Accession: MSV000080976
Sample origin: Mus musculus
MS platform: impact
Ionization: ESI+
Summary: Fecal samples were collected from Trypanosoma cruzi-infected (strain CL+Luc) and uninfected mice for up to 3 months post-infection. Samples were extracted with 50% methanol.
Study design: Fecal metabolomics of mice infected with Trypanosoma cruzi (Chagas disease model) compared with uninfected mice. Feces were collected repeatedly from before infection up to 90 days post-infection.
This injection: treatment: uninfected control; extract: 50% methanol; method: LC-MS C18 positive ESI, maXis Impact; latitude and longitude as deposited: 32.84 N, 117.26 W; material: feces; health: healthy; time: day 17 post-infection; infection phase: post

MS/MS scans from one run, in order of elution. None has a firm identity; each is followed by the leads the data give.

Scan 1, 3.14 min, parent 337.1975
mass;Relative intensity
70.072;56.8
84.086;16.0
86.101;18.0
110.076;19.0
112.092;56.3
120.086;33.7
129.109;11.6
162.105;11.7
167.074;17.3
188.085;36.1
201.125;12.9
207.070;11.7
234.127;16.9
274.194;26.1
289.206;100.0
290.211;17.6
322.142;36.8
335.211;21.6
Reads as calcium adduct ion (CaC14H35NO3S+).

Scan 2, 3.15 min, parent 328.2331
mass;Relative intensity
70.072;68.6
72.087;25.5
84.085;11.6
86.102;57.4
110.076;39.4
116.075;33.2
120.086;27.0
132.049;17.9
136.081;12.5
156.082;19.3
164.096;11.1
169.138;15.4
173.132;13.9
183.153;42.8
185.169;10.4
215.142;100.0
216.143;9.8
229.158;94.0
Ion formula probably C14H34NO7+. The call may need more than this one scan. Much of the strong signal is not assigned to this ion.

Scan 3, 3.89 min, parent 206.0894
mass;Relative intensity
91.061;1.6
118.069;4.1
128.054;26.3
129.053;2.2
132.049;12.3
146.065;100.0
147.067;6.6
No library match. Formula candidates: C8H11F3N3+ 1.00. The first would be C8H10F3N3 as [M+H]+.

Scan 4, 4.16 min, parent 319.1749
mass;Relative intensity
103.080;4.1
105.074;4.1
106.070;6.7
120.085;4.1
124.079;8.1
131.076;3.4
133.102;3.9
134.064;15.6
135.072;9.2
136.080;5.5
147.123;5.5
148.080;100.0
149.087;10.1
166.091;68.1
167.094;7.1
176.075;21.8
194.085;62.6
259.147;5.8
Ion formula probably C11H23N6O5+. The call may need more than this one scan. Much of the strong signal is not assigned to this ion.

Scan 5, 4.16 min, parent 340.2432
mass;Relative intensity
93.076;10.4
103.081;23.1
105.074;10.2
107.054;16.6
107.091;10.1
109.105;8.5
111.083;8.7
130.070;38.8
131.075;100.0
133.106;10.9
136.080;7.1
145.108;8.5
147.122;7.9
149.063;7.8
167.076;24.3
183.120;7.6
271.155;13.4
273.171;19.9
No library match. Formula candidates: C18H34N3OS+ 0.11.

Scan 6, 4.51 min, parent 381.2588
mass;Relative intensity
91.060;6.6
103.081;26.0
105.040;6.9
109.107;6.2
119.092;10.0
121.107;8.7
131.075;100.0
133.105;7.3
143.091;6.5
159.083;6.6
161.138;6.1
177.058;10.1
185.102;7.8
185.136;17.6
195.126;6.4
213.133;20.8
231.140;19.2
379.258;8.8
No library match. Formula candidates: C21H37N2O2S+ 0.09.

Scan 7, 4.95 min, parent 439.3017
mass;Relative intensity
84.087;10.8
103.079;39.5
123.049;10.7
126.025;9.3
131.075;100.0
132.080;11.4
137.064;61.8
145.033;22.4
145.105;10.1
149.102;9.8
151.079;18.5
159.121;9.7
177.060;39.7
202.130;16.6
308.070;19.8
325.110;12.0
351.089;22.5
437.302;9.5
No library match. Formula candidates: C24H43N2O3S+ 0.09.

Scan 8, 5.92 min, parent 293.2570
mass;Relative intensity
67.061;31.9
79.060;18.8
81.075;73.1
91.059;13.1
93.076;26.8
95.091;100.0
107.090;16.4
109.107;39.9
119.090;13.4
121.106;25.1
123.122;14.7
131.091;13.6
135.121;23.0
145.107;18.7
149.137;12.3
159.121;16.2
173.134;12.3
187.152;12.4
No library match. No confident formula.
